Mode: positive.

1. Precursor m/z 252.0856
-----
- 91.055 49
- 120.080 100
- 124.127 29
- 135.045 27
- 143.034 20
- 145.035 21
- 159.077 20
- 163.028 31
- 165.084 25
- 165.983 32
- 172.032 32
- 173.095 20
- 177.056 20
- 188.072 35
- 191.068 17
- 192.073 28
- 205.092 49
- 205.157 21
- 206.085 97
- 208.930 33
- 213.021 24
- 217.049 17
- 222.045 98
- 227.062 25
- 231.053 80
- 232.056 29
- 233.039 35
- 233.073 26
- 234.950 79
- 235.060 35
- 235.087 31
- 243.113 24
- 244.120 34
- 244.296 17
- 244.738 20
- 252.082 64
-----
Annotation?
Ion formula C12H14NO5+; adduct and structure open. This scan alone may not settle the call. Some main peaks are unassigned, so the spectrum may be mixed. tR 2.0 min.

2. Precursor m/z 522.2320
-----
- 121.028 39 "C7H5O2+"
- 121.065 23 "C8H9O+"
- 122.031 4
- 138.092 18 "C8H12NO+"
- 205.085 8 "C12H13O3+"
- 207.063 4
- 209.154 17 "C13H21O2+"
- 223.096 83 "C12H15O4+"
- 224.102 11
- 227.162 4
- 240.103 4 "C15H14NO2+"
- 367.141 16
- 385.149 13
- 498.488 7
- 504.234 4
- 507.499 5
- 522.233 100 "C24H37NNaO10+ (precursor)"
-----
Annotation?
Best ion formula, uncertain: C24H37NNaO10+. Another ion of the same compound would help confirm this. (p = 0.65). tR 2.1 min.

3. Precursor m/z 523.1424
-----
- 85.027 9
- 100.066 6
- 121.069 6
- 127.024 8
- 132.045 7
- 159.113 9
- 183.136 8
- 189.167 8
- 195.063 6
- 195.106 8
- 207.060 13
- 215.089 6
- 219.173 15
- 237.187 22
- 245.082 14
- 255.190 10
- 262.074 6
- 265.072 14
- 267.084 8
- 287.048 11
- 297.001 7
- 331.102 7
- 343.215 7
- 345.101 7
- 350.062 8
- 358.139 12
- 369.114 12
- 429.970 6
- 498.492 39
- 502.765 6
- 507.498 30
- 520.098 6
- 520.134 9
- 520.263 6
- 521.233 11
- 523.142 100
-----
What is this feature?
Best ion formula, uncertain: C22H28NaO13+. This scan alone may not settle the call. tR 2.1 min.

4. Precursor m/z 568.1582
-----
- 76.020 5 "C2H6NS+"
- 127.036 6
- 162.025 12
- 168.077 6 "C7H10N3O2+"
- 179.048 46
- 180.052 6
- 191.035 6
- 203.029 6
- 208.027 10 "C6H10NO5S+"
- 219.063 100
- 220.069 5
- 233.057 25
- 243.064 9
- 246.091 5
- 261.079 12
- 261.126 17
- 308.089 49
- 333.083 9
- 337.107 21
- 338.104 8
- 342.090 7
- 380.190 5
- 387.111 5 "C17H23O8S+ loss of C7H7N3O3"
- 407.088 7
- 408.037 5
- 423.155 6
- 439.122 14 "C20H23O11+ loss of C4H7N3S"
- 440.124 6
- 450.669 5
- 452.170 5 "C22H30NO7S+ loss of C2N2O4"
- 493.137 12
- 503.702 5
- 525.159 5
- 534.613 6
- 566.257 6
- 568.156 37 "C24H30N3O11S+ (precursor)"
-----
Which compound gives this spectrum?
C24H30N3O11S+; most likely C24H29N3O11S as [M+H]+. No structure assigned. (p = 0.80). tR 2.1 min.
Ranked candidates for C24H29N3O11S [M+H]+: COc1cc2oc(=O)ccc2cc1C(SCC(NC(=O)CCC(N)C(=O)O)C(=O)NCC(=O)O)C(O)C(C)=O (0.10); CC1(C)Oc2cc(O)c3ccc(=O)oc3c2C(SCC(NC(=O)CCC(N)C(=O)O)C(=O)NCC(=O)O)C1O (in silico) (0.09); CC1(C)Oc2c(O)cc3ccc(=O)oc3c2C(SCC(NC(=O)CCC(N)C(=O)O)C(=O)NCC(=O)O)C1O (in silico) (0.03); other (0.78)

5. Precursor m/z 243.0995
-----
- 116.005 7
- 119.050 16 "C8H7O+ loss of C7H8O2"
- 143.992 8
- 147.078 9
- 159.046 10
- 161.061 6 "C10H9O2+ loss of C5H6O"
- 173.057 15
- 173.078 10
- 175.012 10
- 175.038 20 "C10H7O3+ loss of C5H8"
- 176.044 8
- 184.083 8
- 184.981 12
- 185.059 6 "C12H9O2+ loss of C3H6O"
- 186.093 6
- 187.039 27 "C11H7O3+ loss of C4H8"
- 189.028 7
- 189.055 21 "C11H9O3+ loss of C4H6"
- 189.085 9
- 190.987 11
- 192.017 8
- 192.063 11
- 193.952 6
- 201.050 11
- 203.070 100 "C12H11O3+ loss of C3H4"
- 211.961 10
- 213.053 26 "C13H9O3+ loss of C2H6"
- 217.084 6 "C13H13O3+ loss of C2H2"
- 228.056 14
- 231.101 14
- 232.051 8
- 233.055 38
- 233.135 10
- 235.065 10
- 239.931 8
- 243.099 32 "C15H15O3+ (precursor)"
-----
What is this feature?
Ion formula C15H15O3+; adduct and structure open. This scan alone may not settle the call. (p = 0.95). tR 2.1 min.
Ranked candidates: Auraptenol, C=C(C)C(O)Cc1c(OC)ccc2ccc(=O)oc12 as [M+H-H2O]+ (0.16); Meranzin, COc1ccc2ccc(=O)oc2c1CC(O)C(C)(C)O as [M+H-2H2O]+ (0.05); Micromarin F, COc1ccc2ccc(=O)oc2c1CC=C(C)CO as [M+H-H2O]+ (0.04); other (0.75)

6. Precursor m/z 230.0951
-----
- 105.031 5
- 109.865 7
- 115.054 5
- 127.032 34 "C5H7N2S+ loss of C4H9NO2"
- 128.035 5
- 130.069 6 "C6H12NS+ loss of C3H4N2O2"
- 131.049 19
- 142.073 5
- 143.027 5 "C5H7N2OS+ loss of C4H9NO"
- 143.047 5
- 144.055 7 "C8H6N3+ loss of CH10O2S"
- 147.040 10
- 157.064 5
- 159.047 10 "C7H11O2S+ loss of C2H5N3"
- 169.055 5
- 175.039 86
- 178.023 6
- 186.067 11
- 186.107 6
- 187.040 23
- 187.101 6
- 194.051 6
- 199.040 7
- 200.941 6
- 201.059 15
- 201.091 14
- 211.044 6
- 211.077 9
- 211.988 5
- 212.071 6
- 213.041 7
- 214.063 45 "C8H12N3O2S+ loss of CH4"
- 215.062 6
- 217.075 10
- 226.958 5
- 230.092 100
-----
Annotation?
Ion formula C9H16N3O2S+; adduct and structure open. This scan alone may not settle the call. (p = 0.98). tR 2.2 min.

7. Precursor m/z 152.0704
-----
- 134.059 100 "C8H8NO+ loss of H2O"
- 135.063 10
- 146.030 4
- 152.069 74 "C8H10NO2+ (precursor)"
-----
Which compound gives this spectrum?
C8H10NO2+; most likely C8H9NO2 as [M+H]+. No structure assigned. This scan alone may not settle the call. (p = 0.93). tR 2.2 min.
Ranked candidates for C8H9NO2 [M+H]+: N-Methylanthranilic Acid, CNc1ccccc1C(=O)O (0.43); 2-Amino-3-methylbenzoic acid, Cc1cccc(C(=O)O)c1N (0.04); other (0.53)

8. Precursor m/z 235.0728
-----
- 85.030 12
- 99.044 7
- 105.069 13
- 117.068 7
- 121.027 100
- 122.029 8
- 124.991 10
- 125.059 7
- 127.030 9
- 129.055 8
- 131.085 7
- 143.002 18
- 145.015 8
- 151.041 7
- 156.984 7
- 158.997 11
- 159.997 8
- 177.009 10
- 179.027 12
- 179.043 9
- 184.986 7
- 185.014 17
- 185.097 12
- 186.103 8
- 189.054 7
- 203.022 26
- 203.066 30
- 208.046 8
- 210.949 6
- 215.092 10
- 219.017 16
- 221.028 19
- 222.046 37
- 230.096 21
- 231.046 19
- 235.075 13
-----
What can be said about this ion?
Fragments with one fitting formula: 131.085 C10H11+, 85.030 C4H5O2+. tR 2.2 min.

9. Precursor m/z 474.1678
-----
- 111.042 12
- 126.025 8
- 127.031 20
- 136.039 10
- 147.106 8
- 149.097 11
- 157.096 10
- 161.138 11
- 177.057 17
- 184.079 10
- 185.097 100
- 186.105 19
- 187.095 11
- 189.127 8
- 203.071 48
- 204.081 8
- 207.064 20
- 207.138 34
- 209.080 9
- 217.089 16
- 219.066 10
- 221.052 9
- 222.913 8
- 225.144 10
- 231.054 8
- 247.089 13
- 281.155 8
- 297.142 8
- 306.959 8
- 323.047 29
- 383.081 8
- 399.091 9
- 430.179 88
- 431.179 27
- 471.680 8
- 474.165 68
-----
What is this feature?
Precursor loses CO2 to 430.179. Fragments with one fitting formula: 161.138 C6H17N4O+. tR 2.2 min.

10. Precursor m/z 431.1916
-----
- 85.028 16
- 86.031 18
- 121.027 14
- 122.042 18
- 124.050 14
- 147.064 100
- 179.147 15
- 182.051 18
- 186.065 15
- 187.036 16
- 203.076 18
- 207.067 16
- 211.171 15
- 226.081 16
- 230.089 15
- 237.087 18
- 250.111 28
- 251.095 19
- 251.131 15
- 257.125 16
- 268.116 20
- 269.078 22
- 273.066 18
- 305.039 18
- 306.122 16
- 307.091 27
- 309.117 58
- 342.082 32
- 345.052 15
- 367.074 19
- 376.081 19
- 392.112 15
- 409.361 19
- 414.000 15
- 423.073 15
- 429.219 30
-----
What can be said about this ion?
Best ion formula, uncertain: C20H31O10+. This scan alone may not settle the call. Some main peaks are unassigned, so the spectrum may be mixed. tR 2.2 min.

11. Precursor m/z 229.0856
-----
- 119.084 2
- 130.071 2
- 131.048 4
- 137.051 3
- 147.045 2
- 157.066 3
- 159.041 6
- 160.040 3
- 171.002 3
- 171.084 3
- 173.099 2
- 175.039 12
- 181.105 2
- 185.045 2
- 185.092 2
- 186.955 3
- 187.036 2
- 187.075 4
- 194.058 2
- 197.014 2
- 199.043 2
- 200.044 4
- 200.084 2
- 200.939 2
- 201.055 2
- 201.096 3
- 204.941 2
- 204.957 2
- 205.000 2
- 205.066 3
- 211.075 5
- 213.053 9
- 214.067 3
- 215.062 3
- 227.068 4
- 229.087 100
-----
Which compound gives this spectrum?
Ion formula C14H13O3+; adduct and structure open. tR 2.2 min.

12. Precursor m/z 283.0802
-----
- 81.033 9 "C5H5O+"
- 112.044 4
- 121.028 100 "C7H5O2+ loss of C6H10O5"
- 122.031 18
- 135.117 6
- 138.029 6
- 139.038 15 "C7H7O3+ loss of C6H8O4"
- 148.029 5
- 161.012 4
- 177.005 6
- 215.057 4 "C9H11O6+ loss of C4H4O"
- 220.081 5
- 222.053 5
- 230.923 4
- 231.061 6
- 235.056 4
- 236.950 5
- 243.090 8
- 258.070 4
- 265.065 19
- 281.080 12
- 281.125 4
- 283.081 14 "C13H15O7+ (precursor)"
-----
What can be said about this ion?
Best ion formula, uncertain: C13H15O7+. This scan alone may not settle the call. (p = 0.82). tR 2.2 min.

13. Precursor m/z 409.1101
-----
- 95.086 4 "C7H11+"
- 113.062 5
- 121.033 6
- 121.064 3 "C8H9O+"
- 140.072 3
- 171.083 4
- 184.099 5
- 188.067 3
- 190.952 4
- 191.078 4
- 192.071 3
- 204.185 3
- 215.066 5 "C11H12NaO3+ loss of C6H10O7"
- 229.085 4
- 231.096 3
- 242.141 3
- 247.100 3
- 248.105 3
- 250.060 3
- 263.035 3 "C7H12NaO9+ loss of C10H10O"
- 276.053 3
- 287.136 4
- 296.056 3
- 305.048 3
- 314.071 3
- 314.116 3
- 323.075 41
- 324.060 4
- 325.080 5
- 338.009 3
- 351.995 4
- 361.376 3
- 374.048 3
- 388.898 4
- 407.096 5
- 409.110 100 "C17H22NaO10+ (precursor)"
-----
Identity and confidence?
Best ion formula, uncertain: C17H22NaO10+. This scan alone may not settle the call. (p = 0.82). tR 2.2 min.

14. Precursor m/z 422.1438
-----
- 85.028 7 "C4H5O2+"
- 134.059 100 "C8H8NO+"
- 135.060 5
- 176.070 6 "C10H10NO2+"
- 188.070 5 "C11H10NO2+"
- 242.118 13 "C15H16NO2+ loss of C5H8O7"
- 260.090 55 "C14H14NO4+ loss of C6H10O5"
- 260.123 5
- 261.094 9
- 420.125 6
- 422.145 15 "C20H24NO9+ (precursor)"
-----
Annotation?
Best ion formula, uncertain: C20H24NO9+. This scan alone may not settle the call. (p = 0.78). tR 2.2 min.

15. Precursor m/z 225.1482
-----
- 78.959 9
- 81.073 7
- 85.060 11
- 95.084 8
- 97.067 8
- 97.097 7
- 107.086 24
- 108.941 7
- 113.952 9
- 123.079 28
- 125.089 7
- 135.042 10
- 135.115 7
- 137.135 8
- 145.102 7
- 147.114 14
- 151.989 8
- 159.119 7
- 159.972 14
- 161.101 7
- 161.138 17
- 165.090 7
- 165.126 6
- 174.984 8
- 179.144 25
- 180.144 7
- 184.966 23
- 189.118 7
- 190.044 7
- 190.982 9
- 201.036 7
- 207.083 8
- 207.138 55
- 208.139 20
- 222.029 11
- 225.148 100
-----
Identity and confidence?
Ion formula C13H21O3+; adduct and structure open. tR 2.2 min.

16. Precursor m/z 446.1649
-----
- 97.028 6 "C5H5O2+"
- 116.051 5 "C8H6N+"
- 121.062 4
- 133.048 6
- 134.059 36 "C8H8NO+"
- 148.073 6
- 152.070 100 "C8H10NO2+"
- 152.108 5
- 153.072 15
- 160.126 5
- 161.134 4 "C12H17+"
- 173.045 5 "C7H9O5+"
- 187.046 5 "C4H11O8+"
- 202.158 4 "C14H20N+"
- 225.146 4
- 247.105 4
- 264.132 4
- 266.115 6
- 284.115 8
- 284.149 4 "C14H22NO5+ loss of C5H6O6"
- 293.038 5
- 300.105 4
- 322.803 5
- 325.152 4
- 388.891 8
- 414.153 4
- 415.145 4
- 429.172 10
- 431.173 5
- 440.165 4
-----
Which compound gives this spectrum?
C19H28NO11+; most likely C19H27NO11 as [M+H]+. No structure assigned. (p = 0.83). tR 2.3 min.
Ranked candidates for C19H27NO11 [M+H]+: Lucuminamide, NC(=O)C(OC1OC(COC2OCC(O)C(O)C2O)C(O)C(O)C1O)c1ccccc1 (0.11); CNc1ccccc1C(=O)OC1OC(COC2OCC(O)C(O)C2O)C(O)C(O)C1O (in silico) (0.04); CNc1ccccc1C(=O)OC1OCC(O)C(O)C1OC1OC(CO)C(O)C(O)C1O (in silico) (0.03); other (0.82)

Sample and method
Organism: Citrus sinensis
Mass spectrometer: maXis 4G
Preparation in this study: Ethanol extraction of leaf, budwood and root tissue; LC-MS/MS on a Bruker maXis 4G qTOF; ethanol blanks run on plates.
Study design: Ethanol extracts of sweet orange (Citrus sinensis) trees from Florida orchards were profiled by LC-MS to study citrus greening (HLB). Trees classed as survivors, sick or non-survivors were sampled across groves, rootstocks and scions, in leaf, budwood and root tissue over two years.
Extract: ethanol
Strain: Hamlin scion
Material: Roots
Dataset: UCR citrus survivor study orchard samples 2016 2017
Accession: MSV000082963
